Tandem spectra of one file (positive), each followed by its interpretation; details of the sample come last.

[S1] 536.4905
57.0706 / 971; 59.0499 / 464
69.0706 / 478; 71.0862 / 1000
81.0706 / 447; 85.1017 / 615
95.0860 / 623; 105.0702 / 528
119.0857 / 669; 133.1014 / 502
Small ions: 133.1014 C10H13+, 119.0857 C9H11+, 105.0702 C8H9+, 95.0860 C7H11+, 85.1017 C6H13+, 81.0706 C6H9+, 71.0862 C5H11+, 69.0706 C5H9+, 59.0499 C3H7O+. Retention time: 8.6 min.

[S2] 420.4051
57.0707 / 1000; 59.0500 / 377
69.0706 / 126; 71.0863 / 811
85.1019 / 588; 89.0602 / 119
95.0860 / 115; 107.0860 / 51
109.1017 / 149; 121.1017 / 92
Small ions: 109.1017 C8H13+, 107.0860 C8H11+, 95.0860 C7H11+, 89.0602 C4H9O2+, 85.1019 C6H13+, 69.0706 C5H9+. Retention time: 8.1 min.

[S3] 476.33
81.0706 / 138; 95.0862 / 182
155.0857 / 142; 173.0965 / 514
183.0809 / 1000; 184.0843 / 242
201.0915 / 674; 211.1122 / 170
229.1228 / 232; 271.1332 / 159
Small ions: 155.0857 C12H11+, 95.0862 C7H11+, 81.0706 C6H9+. Retention time: 8.1 min.

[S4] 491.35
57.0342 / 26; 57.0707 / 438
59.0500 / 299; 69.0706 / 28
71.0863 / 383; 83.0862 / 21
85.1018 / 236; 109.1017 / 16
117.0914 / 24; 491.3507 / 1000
Small ions: 117.0914 C6H13O2+, 85.1018 C6H13+, 69.0706 C5H9+, 57.0342 C3H5O+. Retention time: 8.6 min.

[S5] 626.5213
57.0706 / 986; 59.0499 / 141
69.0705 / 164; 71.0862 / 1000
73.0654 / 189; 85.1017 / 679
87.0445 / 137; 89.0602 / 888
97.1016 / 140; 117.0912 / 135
Small ions: 117.0912 C6H13O2+, 97.1016 C7H13+, 89.0602 C4H9O2+, 87.0445 C4H7O2+, 85.1017 C6H13+, 73.0654 C4H9O+, 71.0862 C5H11+, 69.0705 C5H9+, 59.0499 C3H7O+. Possible markers: 89.0602 (polyethylene glycol unit). Retention time: 8.1 min.

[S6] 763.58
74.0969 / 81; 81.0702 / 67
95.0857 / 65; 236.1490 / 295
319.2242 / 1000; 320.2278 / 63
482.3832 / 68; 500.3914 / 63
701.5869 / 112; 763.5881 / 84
Small ions: 95.0857 C7H11+, 81.0702 C6H9+, 74.0969 C4H12N+. Retention time: 10.9 min.

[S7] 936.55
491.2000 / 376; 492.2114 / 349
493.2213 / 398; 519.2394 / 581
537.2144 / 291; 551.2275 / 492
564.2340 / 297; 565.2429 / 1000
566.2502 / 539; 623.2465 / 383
Unknown. Retention time: 9.8 min.

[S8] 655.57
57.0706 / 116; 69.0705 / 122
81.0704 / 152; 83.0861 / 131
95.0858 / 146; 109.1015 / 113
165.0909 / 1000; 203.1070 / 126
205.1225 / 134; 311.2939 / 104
Ion formula probably C39H76NO6+. Retention time: 9.2 min.

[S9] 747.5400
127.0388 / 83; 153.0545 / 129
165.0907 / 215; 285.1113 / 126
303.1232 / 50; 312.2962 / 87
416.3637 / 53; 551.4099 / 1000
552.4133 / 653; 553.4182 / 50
Small ions: 153.0545 C8H9O3+, 127.0388 C6H7O3+. Retention time: 9.7 min.

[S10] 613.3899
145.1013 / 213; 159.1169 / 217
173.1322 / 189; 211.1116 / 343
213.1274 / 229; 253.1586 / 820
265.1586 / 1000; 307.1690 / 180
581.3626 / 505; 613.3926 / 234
Small ions: 173.1322 C13H17+, 159.1169 C12H15+, 145.1013 C11H13+. Retention time: 8.1 min.

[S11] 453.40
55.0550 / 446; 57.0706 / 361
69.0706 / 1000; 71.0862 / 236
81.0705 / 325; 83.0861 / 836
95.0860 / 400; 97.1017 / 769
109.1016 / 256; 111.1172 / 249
Small ions: 111.1172 C8H15+, 109.1016 C8H13+, 97.1017 C7H13+, 95.0860 C7H11+, 83.0861 C6H11+, 81.0705 C6H9+, 71.0862 C5H11+, 69.0706 C5H9+. Retention time: 8.0 min.

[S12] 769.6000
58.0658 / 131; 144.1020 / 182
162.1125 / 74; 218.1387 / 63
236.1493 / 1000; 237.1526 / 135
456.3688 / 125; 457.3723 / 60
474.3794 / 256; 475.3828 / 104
Small ions: 162.1125 C7H16NO3+, 144.1020 C7H14NO2+, 58.0658 C3H8N+. Retention time: 8.2 min.

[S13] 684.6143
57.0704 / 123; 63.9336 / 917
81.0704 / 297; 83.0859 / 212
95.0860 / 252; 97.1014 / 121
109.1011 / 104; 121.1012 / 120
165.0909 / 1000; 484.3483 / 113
Small ions: 109.1011 C8H13+, 97.1014 C7H13+, 95.0860 C7H11+, 83.0859 C6H11+, 81.0704 C6H9+, 57.0704 C4H9+. Retention time: 10.3 min.

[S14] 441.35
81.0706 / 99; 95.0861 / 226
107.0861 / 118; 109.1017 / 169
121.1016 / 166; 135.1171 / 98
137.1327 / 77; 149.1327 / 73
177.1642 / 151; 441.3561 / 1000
Small ions: 149.1327 C11H17+, 137.1327 C10H17+, 135.1171 C10H15+, 109.1017 C8H13+, 107.0861 C8H11+, 95.0861 C7H11+, 81.0706 C6H9+. Retention time: 8.1 min.

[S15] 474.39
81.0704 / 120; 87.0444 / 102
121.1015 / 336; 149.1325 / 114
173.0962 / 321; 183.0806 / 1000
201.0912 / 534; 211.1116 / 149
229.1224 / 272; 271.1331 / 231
Small ions: 149.1325 C11H17+, 87.0444 C4H7O2+, 81.0704 C6H9+. Retention time: 8.4 min.

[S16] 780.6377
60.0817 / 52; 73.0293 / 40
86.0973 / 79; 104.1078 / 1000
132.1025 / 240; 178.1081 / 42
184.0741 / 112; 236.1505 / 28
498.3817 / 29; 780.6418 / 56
Small ions: 132.1025 C6H14NO2+, 104.1078 C5H14NO+. Possible markers: 104.1078 (choline). Retention time: 8.1 min.

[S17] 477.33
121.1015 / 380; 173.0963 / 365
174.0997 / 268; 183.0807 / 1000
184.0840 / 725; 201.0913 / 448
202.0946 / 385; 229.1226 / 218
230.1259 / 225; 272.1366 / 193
Not annotated. Retention time: 8.4 min.

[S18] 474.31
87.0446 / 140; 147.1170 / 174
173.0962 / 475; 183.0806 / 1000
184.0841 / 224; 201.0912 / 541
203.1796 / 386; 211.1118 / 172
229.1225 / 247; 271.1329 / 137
Small ions: 147.1170 C11H15+, 87.0446 C4H7O2+. Retention time: 8.2 min.

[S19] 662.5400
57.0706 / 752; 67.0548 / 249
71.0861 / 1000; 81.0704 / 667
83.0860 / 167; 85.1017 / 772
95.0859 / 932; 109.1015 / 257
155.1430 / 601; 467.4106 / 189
Ion formula probably C39H74NaO6+. Retention time: 10.3 min.

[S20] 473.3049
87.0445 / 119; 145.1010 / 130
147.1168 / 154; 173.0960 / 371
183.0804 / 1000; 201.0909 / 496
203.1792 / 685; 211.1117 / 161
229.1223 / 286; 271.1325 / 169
Small ions: 147.1168 C11H15+, 145.1010 C11H13+, 87.0445 C4H7O2+. Retention time: 8.3 min.

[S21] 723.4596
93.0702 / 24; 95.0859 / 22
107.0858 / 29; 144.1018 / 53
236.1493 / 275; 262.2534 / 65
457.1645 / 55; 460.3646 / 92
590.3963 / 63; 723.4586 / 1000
Small ions: 144.1018 C7H14NO2+, 107.0858 C8H11+, 95.0859 C7H11+, 93.0702 C7H9+. Retention time: 9.7 min.

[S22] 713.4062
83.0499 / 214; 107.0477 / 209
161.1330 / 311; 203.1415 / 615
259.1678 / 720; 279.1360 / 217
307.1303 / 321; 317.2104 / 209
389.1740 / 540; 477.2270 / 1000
Small ions: 161.1330 C12H17+, 83.0499 C5H7O+. Retention time: 8.5 min.

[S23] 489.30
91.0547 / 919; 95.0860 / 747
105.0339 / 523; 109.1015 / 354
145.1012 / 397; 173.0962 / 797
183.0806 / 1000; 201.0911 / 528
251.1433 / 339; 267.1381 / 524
Small ions: 145.1012 C11H13+, 109.1015 C8H13+, 95.0860 C7H11+, 91.0547 C7H7+. Possible markers: 91.0547 (benzyl or tropylium). Retention time: 7.8 min.

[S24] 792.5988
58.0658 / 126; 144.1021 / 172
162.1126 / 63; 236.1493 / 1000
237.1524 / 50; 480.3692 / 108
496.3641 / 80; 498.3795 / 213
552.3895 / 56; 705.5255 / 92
Small ions: 162.1126 C7H16NO3+, 144.1021 C7H14NO2+, 58.0658 C3H8N+. Retention time: 7.9 min.

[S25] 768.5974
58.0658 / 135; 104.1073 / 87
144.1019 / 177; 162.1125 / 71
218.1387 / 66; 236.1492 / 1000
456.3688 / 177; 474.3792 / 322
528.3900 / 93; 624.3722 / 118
Small ions: 162.1125 C7H16NO3+, 144.1019 C7H14NO2+, 104.1073 C5H14NO+, 58.0658 C3H8N+. Retention time: 8.2 min.

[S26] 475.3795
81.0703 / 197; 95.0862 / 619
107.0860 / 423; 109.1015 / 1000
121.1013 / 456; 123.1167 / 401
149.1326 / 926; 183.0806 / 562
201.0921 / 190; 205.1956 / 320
Small ions: 149.1326 C11H17+, 123.1167 C9H15+, 109.1015 C8H13+, 107.0860 C8H11+, 95.0862 C7H11+, 81.0703 C6H9+. Retention time: 7.8 min.

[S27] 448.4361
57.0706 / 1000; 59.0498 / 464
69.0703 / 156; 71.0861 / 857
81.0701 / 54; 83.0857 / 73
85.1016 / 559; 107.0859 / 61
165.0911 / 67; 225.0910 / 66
Small ions: 107.0859 C8H11+, 85.1016 C6H13+, 83.0857 C6H11+, 81.0701 C6H9+, 71.0861 C5H11+, 69.0703 C5H9+, 59.0498 C3H7O+, 57.0706 C4H9+. Retention time: 8.7 min.

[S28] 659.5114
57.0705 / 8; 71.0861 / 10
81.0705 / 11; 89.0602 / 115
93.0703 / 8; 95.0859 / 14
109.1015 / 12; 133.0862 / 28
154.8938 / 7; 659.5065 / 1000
Small ions: 133.0862 C6H13O3+, 109.1015 C8H13+, 95.0859 C7H11+, 93.0703 C7H9+, 89.0602 C4H9O2+, 81.0705 C6H9+, 71.0861 C5H11+, 57.0705 C4H9+. Possible markers: 133.0862 (polyethylene glycol unit), 89.0602 (polyethylene glycol unit). Retention time: 8.6 min.

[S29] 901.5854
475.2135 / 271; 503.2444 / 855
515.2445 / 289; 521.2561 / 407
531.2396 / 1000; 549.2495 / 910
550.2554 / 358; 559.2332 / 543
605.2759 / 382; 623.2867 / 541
Unassigned. Retention time: 10.6 min.

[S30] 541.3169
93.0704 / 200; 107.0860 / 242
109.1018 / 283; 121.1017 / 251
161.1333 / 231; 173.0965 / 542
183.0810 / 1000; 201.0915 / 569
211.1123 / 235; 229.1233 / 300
Small ions: 161.1333 C12H17+, 109.1018 C8H13+, 107.0860 C8H11+, 93.0704 C7H9+. Retention time: 8.1 min.

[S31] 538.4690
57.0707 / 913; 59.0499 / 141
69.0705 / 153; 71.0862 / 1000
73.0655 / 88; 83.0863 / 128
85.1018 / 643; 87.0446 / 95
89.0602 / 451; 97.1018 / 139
Small ions: 97.1018 C7H13+, 89.0602 C4H9O2+, 87.0446 C4H7O2+, 85.1018 C6H13+, 83.0863 C6H11+, 73.0655 C4H9O+, 71.0862 C5H11+, 69.0705 C5H9+. Possible markers: 89.0602 (polyethylene glycol unit). Retention time: 8.2 min.

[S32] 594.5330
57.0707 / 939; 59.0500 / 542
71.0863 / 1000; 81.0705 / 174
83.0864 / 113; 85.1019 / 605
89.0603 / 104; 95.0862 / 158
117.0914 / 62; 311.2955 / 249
Small ions: 117.0914 C6H13O2+, 95.0862 C7H11+, 89.0603 C4H9O2+, 85.1019 C6H13+, 81.0705 C6H9+, 71.0863 C5H11+. Retention time: 8.7 min.

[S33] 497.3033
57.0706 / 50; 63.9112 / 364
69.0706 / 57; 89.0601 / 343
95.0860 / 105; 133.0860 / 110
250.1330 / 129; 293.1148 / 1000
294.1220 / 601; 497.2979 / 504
Small ions: 133.0860 C6H13O3+, 95.0860 C7H11+, 89.0601 C4H9O2+, 69.0706 C5H9+. Possible markers: 89.0601 (polyethylene glycol unit). Retention time: 8.1 min.

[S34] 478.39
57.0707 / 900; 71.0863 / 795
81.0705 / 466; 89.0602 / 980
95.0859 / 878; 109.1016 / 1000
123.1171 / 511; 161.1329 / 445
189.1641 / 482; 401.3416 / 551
Small ions: 161.1329 C12H17+, 123.1171 C9H15+, 109.1016 C8H13+, 95.0859 C7H11+, 89.0602 C4H9O2+, 81.0705 C6H9+, 71.0863 C5H11+. Possible markers: 89.0602 (polyethylene glycol unit). Retention time: 8.2 min.

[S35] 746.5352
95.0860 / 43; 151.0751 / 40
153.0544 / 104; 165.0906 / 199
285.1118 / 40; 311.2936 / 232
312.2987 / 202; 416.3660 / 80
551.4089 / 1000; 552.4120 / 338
Unknown. Retention time: 9.7 min.

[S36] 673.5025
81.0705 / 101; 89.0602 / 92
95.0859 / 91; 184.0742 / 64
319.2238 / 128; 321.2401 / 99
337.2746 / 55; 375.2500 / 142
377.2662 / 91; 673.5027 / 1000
Small ions: 95.0859 C7H11+, 89.0602 C4H9O2+, 81.0705 C6H9+. Possible markers: 89.0602 (polyethylene glycol unit). Retention time: 8.2 min.

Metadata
Organism: Euphorbiaceae
Acquired on: Q-Exactive Plus
Preparation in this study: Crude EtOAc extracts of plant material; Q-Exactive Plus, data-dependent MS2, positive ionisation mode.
Setting: New Caledonia
Material: plant crude extract
Extract: ethyl acetate
Method: Q-Exactive Plus, ddMS2, positive mode
Title: New Caledonian Euphorbiaceae part1
